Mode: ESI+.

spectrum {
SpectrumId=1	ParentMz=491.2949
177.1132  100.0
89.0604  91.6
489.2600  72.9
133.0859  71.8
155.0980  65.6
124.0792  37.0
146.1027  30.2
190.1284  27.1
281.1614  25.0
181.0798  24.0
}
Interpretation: Low-mass fragments fit 133.0859 C6H13O3+. Commonly read as 133.0859 (polyethylene glycol unit), though other structures fit. Formula: undetermined. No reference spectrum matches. RT 218 s.

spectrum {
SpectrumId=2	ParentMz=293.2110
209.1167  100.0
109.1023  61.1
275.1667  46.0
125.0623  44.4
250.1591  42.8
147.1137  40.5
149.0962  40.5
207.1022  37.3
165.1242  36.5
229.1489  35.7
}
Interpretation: Ion formula probably C18H29O3+. RT 218 s.

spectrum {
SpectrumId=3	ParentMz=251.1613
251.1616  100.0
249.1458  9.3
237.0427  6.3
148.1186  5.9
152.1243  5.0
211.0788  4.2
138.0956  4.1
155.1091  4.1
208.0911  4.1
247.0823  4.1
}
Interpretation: Ion formula probably C13H24NaO3+. RT 219 s.

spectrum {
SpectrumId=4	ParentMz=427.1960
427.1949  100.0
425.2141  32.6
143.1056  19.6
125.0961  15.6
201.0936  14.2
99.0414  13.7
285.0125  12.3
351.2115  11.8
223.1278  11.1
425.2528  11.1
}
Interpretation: Low-mass fragments fit 125.0961 C8H13O+. Formula: undetermined. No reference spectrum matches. RT 221 s.

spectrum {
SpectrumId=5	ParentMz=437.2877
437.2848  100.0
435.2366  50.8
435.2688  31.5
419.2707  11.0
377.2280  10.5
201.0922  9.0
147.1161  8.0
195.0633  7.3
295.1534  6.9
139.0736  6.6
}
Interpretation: Low-mass fragments fit 147.1161 C11H15+. Formula: undetermined. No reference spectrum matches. RT 221 s.

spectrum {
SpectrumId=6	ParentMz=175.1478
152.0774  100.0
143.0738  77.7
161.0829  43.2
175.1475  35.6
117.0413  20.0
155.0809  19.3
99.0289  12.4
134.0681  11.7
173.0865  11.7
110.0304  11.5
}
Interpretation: Composition C13H19+; not identified further. A better scan would help confirm this. Much of the strong signal is not assigned to this ion. RT 222 s.

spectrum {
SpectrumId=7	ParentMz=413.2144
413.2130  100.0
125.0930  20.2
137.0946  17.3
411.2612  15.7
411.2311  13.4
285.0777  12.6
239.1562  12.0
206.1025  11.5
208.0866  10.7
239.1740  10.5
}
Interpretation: Ion formula probably C19H34NaO8+. This ion alone may not settle the call. RT 223 s.

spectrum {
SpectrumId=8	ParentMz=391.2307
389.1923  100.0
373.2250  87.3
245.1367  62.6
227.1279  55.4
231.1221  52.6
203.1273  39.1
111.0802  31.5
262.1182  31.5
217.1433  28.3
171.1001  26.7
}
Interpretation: Ion formula probably C20H33F2O5+. A better scan would help confirm this. RT 224 s.

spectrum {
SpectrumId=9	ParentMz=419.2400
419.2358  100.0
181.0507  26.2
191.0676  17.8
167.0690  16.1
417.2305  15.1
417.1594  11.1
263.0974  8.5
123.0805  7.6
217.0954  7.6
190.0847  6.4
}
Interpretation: Low-mass fragments fit 123.0805 C8H11O+. Formula: undetermined. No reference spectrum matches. RT 226 s.

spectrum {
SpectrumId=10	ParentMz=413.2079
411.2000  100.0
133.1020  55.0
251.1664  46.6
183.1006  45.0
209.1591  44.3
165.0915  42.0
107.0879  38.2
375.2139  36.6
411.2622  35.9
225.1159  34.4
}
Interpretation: Low-mass fragments fit 165.0915 C10H13O2+. Formula: undetermined. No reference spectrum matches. RT 228 s.

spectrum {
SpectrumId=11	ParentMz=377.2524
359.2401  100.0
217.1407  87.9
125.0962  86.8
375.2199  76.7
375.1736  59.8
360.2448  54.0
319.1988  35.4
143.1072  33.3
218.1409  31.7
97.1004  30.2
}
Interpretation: Ion formula probably C19H37O7+. A better scan would help confirm this. RT 229 s.

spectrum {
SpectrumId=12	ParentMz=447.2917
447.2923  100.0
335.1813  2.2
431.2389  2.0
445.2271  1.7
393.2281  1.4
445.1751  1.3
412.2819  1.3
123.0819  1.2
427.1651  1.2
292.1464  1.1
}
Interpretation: Ion formula probably C21H44NaO8+. This ion alone may not settle the call. RT 231 s.

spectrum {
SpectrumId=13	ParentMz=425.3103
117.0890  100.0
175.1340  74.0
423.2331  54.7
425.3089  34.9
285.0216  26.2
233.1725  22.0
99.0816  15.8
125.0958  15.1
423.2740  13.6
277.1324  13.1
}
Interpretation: Ion formula probably C21H45O8+. Much of the strong signal is not assigned to this ion. RT 231 s.

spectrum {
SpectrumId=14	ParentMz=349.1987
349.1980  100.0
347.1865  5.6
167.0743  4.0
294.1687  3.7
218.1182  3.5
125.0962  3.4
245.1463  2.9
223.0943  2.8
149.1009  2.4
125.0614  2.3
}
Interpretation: Ion formula probably C18H30NaO5+. A better scan would help confirm this. RT 231 s.

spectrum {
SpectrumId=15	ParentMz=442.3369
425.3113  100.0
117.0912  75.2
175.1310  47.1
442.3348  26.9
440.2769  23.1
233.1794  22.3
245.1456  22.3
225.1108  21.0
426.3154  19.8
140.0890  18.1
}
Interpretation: [M+NH4]+ of C21H44O8; best candidate, uncertain: PPG (7), CC(O)COC(C)COC(C)COC(C)COC(C)COC(C)COC(C)CO. RT 232 s.

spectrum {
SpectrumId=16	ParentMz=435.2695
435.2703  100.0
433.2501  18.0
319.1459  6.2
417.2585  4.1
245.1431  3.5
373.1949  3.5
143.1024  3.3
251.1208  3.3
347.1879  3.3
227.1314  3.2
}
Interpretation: Ion formula probably C23H40NaO6+. A better scan would help confirm this. RT 233 s.

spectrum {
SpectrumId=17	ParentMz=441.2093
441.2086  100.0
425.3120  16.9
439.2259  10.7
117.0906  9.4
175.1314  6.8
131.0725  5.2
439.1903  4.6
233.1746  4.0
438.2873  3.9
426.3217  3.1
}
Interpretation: Ion formula probably C20H34NaO9+. This ion alone may not settle the call. RT 233 s.

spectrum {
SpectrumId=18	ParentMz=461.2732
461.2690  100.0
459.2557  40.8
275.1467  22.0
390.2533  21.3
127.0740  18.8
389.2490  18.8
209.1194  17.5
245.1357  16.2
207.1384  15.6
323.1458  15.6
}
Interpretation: Ion formula probably C21H42NaO9+. This spectrum alone may not be enough to confirm it. RT 235 s.

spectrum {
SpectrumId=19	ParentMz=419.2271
401.2157  100.0
213.1096  55.7 <C9H15N3O3+•>
227.1274  52.1 <C12H19O4+>
231.1226  44.8
245.1396  39.7 <C13H17N4O+>
417.2447  33.4
383.2032  24.0
125.0952  15.2 <C8H13O+>
402.2275  13.6
189.1140  10.3 <C10H13N4+>
}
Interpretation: Ion formula probably C21H31N4O5+. A better scan would help confirm this. Estimated probability 0.80. RT 236 s.

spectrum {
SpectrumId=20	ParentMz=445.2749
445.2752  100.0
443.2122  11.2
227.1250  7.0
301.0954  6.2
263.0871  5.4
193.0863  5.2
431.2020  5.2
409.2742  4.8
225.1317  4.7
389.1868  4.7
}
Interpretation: Formula: undetermined. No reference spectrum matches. RT 238 s.

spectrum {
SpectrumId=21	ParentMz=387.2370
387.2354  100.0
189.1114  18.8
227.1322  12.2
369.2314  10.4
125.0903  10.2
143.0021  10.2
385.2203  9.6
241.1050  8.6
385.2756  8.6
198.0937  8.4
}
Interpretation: Ion formula probably C20H35O7+. A better scan would help confirm this. RT 239 s.

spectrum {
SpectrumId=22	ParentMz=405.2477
387.2371  100.0 <C20H35O7+ (H2O lost)>
245.1402  38.1
217.1443  29.2
369.2278  22.0 <C20H33O6+ (2 H2O lost)>
227.1270  20.8 <C12H19O4+>
388.2418  16.0
171.1027  14.1
189.1119  10.8 <C9H17O4+>
125.0950  9.0 <C8H13O+>
246.1423  8.6
}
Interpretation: Ion formula probably C20H37O8+. A better scan would help confirm this. Estimated probability 0.79. RT 240 s.

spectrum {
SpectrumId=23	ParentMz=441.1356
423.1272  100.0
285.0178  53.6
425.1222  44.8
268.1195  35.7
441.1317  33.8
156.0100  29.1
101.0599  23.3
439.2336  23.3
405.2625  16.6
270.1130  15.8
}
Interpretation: Low-mass fragments fit 101.0599 C5H9O2+. Formula: undetermined. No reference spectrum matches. RT 241 s.

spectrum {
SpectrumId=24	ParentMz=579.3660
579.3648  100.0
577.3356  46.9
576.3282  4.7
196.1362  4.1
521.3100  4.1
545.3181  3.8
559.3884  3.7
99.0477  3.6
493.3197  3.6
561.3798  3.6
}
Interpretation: Formula: undetermined. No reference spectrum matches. RT 243 s.

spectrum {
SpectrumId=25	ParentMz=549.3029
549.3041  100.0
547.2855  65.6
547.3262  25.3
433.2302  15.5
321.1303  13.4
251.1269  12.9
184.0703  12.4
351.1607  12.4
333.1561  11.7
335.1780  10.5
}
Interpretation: Formula: undetermined. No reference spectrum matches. RT 243 s.

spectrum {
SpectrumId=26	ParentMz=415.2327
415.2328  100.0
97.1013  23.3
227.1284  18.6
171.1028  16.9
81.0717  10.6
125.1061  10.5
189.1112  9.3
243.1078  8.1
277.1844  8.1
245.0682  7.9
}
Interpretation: Ion formula probably C21H35O8+. RT 246 s.

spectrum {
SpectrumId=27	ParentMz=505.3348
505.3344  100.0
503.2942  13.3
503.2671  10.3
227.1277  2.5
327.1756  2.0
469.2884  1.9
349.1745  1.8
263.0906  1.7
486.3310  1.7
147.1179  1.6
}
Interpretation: Composition C24H50NaO9+; not identified further. This ion alone may not settle the call. RT 250 s.

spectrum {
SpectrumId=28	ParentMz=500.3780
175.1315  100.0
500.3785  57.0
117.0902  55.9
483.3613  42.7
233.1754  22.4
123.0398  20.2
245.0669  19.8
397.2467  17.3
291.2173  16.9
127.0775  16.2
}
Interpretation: Ion formula probably C24H54NO9+. A better scan would help confirm this. RT 251 s.

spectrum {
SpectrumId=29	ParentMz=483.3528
117.0901  100.0 <C6H13O2+>
175.1331  90.3 <C9H19O3+>
483.3496  31.9 <precursor>
481.2507  24.8
233.1705  19.7
234.1801  12.2
251.1832  11.5
129.0866  10.2
179.0752  8.9
135.1171  8.7 <C10H15+>
}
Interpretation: [M+H]+ of C24H50O9, probably PPG (8), CC(O)COC(C)COC(C)COC(C)COC(C)COC(C)COC(C)COC(C)CO. Estimated probability 0.82. RT 252 s.
Structure candidates for C24H50O9 [M+H]+, most likely first: PPG (8), CC(O)COC(C)COC(C)COC(C)COC(C)COC(C)COC(C)COC(C)CO 0.82 | CC(O)COC(C)COC(C)COC(C)COCC(C)OCC(C)OCC(C)OCC(C)O 0.04 | something else 0.14

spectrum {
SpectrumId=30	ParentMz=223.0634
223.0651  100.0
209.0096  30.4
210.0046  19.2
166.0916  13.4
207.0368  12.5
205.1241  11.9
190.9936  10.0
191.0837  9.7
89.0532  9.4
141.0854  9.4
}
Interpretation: Reads as siloxane background ion. A better scan would help confirm this. Estimated probability 0.93. RT 252 s.
